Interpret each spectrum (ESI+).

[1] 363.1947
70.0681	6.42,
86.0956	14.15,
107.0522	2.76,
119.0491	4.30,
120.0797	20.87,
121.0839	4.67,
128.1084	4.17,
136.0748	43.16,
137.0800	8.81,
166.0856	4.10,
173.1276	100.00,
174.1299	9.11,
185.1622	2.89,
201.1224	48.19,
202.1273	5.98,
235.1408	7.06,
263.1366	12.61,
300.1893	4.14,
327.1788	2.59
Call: Small ions: 86.0956 C5H12N+. Ranked ion formulas (unconfirmed): C16H31N2O5S+ (score 0.17, explains 72%). Observed at 4.5 min.

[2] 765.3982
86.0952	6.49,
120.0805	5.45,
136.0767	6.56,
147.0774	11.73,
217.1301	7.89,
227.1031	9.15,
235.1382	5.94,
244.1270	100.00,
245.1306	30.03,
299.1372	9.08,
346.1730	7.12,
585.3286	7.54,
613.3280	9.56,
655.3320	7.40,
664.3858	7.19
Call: Small ions: 136.0767 C8H10NO+, 120.0805 C8H10N+. Observed at 4.5 min.

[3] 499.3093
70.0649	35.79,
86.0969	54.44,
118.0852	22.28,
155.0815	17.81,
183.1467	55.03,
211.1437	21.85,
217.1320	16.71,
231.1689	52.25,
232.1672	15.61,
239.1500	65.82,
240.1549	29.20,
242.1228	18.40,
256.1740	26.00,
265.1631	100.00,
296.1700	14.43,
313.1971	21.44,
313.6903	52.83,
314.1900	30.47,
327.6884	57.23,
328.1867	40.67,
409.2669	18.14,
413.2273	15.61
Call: Small ions: 118.0852 C5H12NO2+, 86.0969 C5H12N+, 70.0649 C4H8N+. Observed at 4.5 min.

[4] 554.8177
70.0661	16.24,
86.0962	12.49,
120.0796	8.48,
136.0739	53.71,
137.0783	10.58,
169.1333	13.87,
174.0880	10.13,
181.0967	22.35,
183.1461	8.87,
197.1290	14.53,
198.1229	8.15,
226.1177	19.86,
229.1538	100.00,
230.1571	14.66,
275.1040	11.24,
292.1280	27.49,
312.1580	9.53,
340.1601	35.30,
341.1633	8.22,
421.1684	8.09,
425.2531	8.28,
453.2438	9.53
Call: Small ions: 86.0962 C5H12N+, 70.0661 C4H8N+. Observed at 4.6 min.

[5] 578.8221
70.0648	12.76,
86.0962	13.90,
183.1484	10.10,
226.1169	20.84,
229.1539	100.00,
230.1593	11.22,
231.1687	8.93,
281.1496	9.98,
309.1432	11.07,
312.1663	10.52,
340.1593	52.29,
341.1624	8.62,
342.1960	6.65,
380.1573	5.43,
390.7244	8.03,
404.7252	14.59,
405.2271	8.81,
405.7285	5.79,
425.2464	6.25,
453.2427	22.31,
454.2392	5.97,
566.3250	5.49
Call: Small ions: 86.0962 C5H12N+, 70.0648 C4H8N+. Observed at 4.6 min.

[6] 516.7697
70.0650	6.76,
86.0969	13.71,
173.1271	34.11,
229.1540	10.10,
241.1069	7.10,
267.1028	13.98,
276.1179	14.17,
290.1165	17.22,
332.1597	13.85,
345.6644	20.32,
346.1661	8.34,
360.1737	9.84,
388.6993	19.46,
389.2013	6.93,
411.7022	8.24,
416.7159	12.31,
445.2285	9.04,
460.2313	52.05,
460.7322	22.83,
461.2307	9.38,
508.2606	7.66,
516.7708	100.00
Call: Small ions: 86.0969 C5H12N+, 70.0650 C4H8N+. Observed at 4.6 min.

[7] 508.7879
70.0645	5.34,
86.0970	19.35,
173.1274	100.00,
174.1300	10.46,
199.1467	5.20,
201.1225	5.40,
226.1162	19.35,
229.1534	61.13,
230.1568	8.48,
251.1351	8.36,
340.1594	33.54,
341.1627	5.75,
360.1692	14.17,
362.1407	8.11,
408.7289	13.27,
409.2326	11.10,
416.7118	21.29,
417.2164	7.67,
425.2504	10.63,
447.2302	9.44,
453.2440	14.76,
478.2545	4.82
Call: Small ions: 86.0970 C5H12N+, 70.0645 C4H8N+. Observed at 4.6 min.

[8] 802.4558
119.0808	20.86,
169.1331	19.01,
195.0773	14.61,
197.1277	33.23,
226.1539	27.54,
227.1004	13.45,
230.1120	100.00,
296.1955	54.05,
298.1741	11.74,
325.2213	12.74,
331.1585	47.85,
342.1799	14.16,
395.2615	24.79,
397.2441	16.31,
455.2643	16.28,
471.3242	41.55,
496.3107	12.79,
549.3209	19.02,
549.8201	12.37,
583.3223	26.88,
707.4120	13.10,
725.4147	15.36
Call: Small ions: 119.0808 C4H11N2O2+. Observed at 4.7 min.

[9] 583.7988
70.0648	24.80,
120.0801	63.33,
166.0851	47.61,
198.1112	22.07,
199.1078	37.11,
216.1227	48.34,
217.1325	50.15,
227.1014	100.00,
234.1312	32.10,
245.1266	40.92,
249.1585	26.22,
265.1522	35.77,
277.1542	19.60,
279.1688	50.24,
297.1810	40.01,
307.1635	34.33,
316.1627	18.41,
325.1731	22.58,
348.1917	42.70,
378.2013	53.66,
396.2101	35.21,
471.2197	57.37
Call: Small ions: 120.0801 C8H10N+, 70.0648 C4H8N+. Observed at 4.7 min.

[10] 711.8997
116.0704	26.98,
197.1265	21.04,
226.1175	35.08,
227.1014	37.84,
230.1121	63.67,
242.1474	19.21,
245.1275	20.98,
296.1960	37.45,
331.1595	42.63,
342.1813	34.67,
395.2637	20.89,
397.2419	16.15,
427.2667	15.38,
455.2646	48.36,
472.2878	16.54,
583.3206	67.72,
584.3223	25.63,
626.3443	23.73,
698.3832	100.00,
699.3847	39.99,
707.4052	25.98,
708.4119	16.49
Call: Small ions: 116.0704 C5H10NO2+. Observed at 4.7 min.

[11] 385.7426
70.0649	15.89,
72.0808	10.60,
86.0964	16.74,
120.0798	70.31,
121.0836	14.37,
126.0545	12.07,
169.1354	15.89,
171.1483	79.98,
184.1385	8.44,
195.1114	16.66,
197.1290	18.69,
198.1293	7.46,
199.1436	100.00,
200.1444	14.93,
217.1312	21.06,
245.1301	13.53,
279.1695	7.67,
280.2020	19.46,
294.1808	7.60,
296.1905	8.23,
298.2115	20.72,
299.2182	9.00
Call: Small ions: 86.0964 C5H12N+, 72.0808 C4H10N+, 70.0649 C4H8N+. Observed at 4.8 min.

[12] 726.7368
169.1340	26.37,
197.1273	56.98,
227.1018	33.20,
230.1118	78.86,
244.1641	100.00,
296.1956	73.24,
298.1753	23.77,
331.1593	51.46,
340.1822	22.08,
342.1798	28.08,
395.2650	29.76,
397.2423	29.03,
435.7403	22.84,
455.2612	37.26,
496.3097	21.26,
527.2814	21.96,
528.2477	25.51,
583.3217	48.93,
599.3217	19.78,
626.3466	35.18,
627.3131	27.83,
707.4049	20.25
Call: Small ions: 169.1340 C9H17N2O+. Observed at 4.8 min.

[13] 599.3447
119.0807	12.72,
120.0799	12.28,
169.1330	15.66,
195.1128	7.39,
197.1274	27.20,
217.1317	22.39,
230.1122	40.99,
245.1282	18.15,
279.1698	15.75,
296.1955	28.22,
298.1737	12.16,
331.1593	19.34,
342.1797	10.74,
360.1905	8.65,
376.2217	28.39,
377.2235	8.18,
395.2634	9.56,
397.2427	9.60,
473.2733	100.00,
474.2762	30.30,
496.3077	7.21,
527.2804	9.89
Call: Small ions: 119.0807 C4H11N2O2+. Observed at 4.8 min.

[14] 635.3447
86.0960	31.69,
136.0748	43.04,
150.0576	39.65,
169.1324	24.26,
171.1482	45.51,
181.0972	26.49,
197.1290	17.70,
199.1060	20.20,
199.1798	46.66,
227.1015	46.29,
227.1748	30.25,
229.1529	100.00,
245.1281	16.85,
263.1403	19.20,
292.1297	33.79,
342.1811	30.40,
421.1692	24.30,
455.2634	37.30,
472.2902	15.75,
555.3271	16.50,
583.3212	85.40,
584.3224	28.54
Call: Small ions: 86.0960 C5H12N+. Observed at 4.8 min.

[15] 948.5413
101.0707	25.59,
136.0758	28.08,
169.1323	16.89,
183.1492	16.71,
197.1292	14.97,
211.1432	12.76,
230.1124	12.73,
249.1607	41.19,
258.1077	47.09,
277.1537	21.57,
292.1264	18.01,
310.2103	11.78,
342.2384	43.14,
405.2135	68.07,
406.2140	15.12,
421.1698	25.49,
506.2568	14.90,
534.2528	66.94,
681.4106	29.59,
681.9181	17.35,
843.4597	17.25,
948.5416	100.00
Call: Small ions: 101.0707 C4H9N2O+. Observed at 4.9 min.

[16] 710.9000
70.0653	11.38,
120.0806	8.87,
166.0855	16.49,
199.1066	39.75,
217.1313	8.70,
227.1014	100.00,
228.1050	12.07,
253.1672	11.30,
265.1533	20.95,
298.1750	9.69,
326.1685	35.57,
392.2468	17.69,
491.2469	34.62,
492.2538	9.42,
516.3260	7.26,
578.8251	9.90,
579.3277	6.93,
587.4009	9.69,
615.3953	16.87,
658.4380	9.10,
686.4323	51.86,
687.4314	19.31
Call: Small ions: 120.0806 C8H10N+, 70.0653 C4H8N+. Observed at 5.0 min.

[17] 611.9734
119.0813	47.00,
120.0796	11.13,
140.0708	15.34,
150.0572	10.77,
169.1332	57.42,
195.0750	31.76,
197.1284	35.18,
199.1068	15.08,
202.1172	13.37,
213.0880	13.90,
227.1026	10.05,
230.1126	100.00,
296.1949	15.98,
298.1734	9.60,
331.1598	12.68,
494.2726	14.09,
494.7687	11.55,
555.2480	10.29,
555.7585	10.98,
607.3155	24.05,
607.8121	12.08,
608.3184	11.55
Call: Small ions: 119.0813 C4H11N2O2+. Observed at 5.0 min.

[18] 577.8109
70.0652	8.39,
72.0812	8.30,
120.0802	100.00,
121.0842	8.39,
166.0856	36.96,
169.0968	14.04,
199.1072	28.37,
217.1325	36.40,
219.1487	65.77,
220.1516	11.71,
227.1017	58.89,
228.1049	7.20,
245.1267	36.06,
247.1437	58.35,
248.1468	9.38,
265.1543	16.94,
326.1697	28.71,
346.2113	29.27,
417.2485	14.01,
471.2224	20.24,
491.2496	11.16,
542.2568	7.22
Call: Small ions: 120.0802 C8H10N+, 72.0812 C4H10N+, 70.0652 C4H8N+. Observed at 5.1 min.

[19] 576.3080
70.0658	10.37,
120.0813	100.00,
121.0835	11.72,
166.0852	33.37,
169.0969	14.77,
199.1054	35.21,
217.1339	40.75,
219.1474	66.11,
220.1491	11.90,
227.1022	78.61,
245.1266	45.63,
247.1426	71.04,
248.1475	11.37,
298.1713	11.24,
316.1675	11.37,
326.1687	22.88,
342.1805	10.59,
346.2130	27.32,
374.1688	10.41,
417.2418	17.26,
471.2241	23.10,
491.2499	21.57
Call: Small ions: 120.0813 C8H10N+, 70.0658 C4H8N+. Observed at 5.1 min.

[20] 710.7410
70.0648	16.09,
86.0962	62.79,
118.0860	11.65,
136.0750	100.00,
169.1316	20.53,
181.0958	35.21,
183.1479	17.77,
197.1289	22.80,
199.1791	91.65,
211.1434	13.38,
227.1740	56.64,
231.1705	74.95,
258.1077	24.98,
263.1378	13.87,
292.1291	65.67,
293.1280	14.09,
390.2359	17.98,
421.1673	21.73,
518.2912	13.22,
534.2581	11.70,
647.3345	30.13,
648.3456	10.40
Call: Small ions: 118.0860 C5H12NO2+, 86.0962 C5H12N+, 70.0648 C4H8N+. Observed at 5.1 min.

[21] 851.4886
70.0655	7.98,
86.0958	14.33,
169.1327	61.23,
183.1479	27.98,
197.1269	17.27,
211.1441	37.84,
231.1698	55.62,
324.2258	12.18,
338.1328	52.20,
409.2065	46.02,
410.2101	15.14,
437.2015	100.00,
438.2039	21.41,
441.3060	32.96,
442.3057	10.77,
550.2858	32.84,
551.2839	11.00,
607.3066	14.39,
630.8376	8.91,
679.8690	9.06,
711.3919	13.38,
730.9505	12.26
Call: Small ions: 86.0958 C5H12N+, 70.0655 C4H8N+. Observed at 5.2 min.

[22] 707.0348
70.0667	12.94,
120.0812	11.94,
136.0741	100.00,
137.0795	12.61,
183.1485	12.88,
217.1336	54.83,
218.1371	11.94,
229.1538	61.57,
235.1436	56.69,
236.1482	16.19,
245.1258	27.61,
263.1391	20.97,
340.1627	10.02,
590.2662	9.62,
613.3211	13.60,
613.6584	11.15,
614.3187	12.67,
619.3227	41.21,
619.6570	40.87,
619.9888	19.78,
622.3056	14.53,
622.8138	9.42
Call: Small ions: 120.0812 C8H10N+. Observed at 5.2 min.

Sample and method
Source given for the study: food metagenome
Acquired on: maXis
Study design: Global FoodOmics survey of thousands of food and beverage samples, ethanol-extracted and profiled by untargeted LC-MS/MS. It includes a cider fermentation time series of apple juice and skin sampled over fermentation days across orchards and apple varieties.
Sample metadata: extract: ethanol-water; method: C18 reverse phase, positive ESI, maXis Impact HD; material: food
Study: GFOP - Food - Plate1-26;28
Tags: Food, Global FoodOmics, GFOP, Beverage
Accession: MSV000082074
